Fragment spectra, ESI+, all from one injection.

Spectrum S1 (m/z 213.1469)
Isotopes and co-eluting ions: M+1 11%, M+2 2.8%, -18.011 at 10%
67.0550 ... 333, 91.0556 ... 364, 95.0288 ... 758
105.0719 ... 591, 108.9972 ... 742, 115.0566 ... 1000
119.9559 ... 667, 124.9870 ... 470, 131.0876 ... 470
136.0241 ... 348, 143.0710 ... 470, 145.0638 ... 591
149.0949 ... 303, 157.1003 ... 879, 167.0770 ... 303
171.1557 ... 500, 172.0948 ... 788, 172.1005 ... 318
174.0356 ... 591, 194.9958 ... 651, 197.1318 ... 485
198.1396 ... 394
Unassigned. Retention time: 7.4 min. Energy setting: 15.

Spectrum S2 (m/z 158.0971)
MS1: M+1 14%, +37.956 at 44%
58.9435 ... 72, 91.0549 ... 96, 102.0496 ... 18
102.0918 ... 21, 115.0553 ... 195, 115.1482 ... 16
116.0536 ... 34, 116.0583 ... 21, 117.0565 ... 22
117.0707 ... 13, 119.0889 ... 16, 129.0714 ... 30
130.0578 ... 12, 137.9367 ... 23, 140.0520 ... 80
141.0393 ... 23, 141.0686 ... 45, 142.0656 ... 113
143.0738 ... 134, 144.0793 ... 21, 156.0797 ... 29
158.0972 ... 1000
Tentative composition C11H12N+. The call may need more than this one scan. Retention time: 7.4 min. Energy setting: 15.
Annotated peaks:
- 91.0549 C7H7+ (C4H5N lost)
- 115.0553 C9H7+ (C2H5N lost)
- 117.0565 C8H7N+•
- 117.0707 C9H9+ (C2H3N lost)
- 142.0656 C10H8N+ (CH4 lost)
- 143.0738 C10H9N+•
- 158.0972 precursor

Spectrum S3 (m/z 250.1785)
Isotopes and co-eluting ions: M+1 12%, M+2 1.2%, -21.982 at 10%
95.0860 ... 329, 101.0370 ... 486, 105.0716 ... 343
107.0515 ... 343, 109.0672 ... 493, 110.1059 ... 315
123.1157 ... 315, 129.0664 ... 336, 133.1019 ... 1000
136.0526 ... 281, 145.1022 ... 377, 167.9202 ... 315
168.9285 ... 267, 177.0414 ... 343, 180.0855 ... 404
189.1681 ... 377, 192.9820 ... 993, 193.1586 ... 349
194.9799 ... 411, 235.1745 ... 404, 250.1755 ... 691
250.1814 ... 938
No annotation. Retention time: 7.5 min. Energy setting: 15.

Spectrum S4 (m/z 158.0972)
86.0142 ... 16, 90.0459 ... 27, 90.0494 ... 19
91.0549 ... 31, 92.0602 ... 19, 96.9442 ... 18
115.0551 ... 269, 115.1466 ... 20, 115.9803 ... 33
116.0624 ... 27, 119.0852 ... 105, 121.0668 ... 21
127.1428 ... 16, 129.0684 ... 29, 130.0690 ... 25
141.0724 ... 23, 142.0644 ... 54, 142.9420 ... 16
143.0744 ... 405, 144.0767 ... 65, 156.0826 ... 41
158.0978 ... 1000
C11H12N+; most likely C11H11N as [M+H]+. No structure assigned. The spectrum may be mixed. Retention time: 7.6 min. Energy setting: 15.
Annotated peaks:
- 91.0549 C7H7+ (C4H5N lost)
- 115.0551 C9H7+ (C2H5N lost)
- 119.0852 C9H11+ (C2HN lost)
- 142.0644 C10H8N+ (CH4 lost)
- 143.0744 C10H9N+•
- 158.0978 precursor

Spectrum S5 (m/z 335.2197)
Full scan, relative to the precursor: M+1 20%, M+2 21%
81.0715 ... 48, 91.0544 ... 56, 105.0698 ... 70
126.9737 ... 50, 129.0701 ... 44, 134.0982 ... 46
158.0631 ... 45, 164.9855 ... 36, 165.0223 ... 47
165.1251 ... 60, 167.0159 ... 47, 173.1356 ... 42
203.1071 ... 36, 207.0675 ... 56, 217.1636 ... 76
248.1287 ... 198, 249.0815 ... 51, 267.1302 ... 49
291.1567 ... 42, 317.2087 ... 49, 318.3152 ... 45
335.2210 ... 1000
Tentative composition C20H31O4+. Retention time: 7.7 min. Energy setting: 15.

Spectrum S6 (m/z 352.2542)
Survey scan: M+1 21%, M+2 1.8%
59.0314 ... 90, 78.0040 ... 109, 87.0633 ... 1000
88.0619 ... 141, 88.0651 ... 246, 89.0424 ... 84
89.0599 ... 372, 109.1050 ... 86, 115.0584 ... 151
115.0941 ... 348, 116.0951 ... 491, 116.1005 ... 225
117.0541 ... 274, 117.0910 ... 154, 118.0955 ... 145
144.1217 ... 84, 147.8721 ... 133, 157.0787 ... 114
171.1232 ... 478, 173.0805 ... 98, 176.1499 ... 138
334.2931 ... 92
No confident match or formula. Retention time: 7.7 min. Energy setting: 15.

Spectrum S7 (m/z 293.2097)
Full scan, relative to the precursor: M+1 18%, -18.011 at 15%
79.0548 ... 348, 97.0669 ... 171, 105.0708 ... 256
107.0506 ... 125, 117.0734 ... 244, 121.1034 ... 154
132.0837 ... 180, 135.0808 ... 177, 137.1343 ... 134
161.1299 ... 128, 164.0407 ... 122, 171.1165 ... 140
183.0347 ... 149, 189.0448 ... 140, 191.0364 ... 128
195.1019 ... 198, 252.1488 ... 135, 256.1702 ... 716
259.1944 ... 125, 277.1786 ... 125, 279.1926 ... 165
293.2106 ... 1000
No annotation. Retention time: 7.7 min. Energy setting: 15.

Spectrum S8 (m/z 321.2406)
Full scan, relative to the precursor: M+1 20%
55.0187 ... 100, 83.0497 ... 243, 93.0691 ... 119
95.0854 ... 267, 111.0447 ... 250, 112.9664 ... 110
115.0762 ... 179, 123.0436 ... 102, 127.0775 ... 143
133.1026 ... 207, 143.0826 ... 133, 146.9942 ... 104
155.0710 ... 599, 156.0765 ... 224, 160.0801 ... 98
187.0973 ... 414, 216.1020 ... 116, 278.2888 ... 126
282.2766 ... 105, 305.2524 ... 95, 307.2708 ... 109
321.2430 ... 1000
Tentative composition C20H33O3+. Retention time: 8.0 min. Energy setting: 15.

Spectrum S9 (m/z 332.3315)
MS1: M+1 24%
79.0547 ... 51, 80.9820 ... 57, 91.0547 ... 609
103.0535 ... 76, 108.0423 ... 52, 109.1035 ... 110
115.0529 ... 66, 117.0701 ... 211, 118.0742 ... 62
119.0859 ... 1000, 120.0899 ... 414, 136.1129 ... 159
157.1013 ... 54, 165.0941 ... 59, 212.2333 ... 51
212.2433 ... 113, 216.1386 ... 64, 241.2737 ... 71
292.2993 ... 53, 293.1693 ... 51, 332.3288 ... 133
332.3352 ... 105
Tentative composition C23H42N+. Retention time: 8.2 min. Energy setting: 15.
Annotated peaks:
- 79.0547 C6H7+
- 91.0547 C7H7+
- 103.0535 C8H7+
- 117.0701 C9H9+
- 119.0859 C9H11+
- 136.1129 C9H14N+
- 292.2993 C20H38N+ (C3H4 lost)
- 332.3288 precursor
- 332.3352 precursor

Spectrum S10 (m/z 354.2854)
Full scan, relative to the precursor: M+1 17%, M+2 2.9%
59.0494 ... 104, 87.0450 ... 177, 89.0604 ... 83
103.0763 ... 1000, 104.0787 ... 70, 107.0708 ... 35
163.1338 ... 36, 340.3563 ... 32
C17H40NO6+; most likely C17H36O6 as [M+NH4]+. No structure assigned. Class: Organooxygen compounds. This scan alone may not settle the call. Retention time: 8.5 min. Energy setting: 15.
Annotated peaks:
- 59.0494 C3H7O+
- 87.0450 C4H7O2+
- 89.0604 C4H9O2+
- 103.0763 C5H11O2+
Candidates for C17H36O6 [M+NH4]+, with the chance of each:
- CCCCOCCOCCOCOCCOCCOCCCC, p=38%
- not listed, p=62%

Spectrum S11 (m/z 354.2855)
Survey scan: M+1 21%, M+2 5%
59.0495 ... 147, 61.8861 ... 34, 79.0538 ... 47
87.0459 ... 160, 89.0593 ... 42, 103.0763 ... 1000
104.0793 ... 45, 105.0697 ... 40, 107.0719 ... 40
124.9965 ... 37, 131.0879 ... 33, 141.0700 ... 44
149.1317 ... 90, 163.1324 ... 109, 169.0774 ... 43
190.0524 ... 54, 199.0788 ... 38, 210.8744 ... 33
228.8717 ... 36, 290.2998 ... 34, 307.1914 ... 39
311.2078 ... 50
Not annotated. Retention time: 8.7 min. Energy setting: 15.

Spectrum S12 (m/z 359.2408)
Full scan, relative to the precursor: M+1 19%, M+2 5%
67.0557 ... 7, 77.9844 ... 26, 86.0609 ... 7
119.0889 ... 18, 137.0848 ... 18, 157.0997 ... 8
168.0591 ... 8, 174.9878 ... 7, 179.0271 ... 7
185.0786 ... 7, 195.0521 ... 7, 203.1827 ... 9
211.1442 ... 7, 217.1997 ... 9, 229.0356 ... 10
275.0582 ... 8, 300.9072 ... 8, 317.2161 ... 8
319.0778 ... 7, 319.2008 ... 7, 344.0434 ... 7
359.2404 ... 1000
No annotation. Retention time: 8.8 min. Energy setting: 15.

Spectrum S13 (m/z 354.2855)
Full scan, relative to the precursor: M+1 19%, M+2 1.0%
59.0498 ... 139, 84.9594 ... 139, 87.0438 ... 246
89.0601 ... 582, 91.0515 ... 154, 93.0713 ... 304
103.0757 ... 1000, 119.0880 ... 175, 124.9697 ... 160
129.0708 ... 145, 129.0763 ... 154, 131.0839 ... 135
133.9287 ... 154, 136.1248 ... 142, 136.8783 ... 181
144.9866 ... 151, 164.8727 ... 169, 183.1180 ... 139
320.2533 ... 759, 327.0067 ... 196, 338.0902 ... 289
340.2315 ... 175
No confident match or formula. Retention time: 8.9 min. Energy setting: 15.

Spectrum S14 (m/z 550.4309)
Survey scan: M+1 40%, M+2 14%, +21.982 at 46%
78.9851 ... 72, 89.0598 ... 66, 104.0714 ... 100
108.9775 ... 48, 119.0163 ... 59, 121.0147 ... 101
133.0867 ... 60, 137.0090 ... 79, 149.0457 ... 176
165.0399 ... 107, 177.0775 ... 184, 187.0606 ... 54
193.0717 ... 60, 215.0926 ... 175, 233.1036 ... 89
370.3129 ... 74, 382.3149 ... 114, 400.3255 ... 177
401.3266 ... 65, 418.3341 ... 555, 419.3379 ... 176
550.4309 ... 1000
Unknown. Retention time: 9.1 min. Energy setting: 15.

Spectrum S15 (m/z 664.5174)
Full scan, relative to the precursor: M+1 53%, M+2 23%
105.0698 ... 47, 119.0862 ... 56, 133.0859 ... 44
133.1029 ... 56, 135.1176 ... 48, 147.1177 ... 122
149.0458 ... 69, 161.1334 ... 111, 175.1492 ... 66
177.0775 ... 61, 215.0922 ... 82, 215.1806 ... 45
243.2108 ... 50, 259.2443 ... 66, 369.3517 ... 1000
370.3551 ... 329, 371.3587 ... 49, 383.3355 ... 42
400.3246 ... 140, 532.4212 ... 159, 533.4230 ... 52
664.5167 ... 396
Unassigned. Retention time: 9.7 min. Energy setting: 15.

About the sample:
Mass spectrometer: Waters SYNAPT G2-S
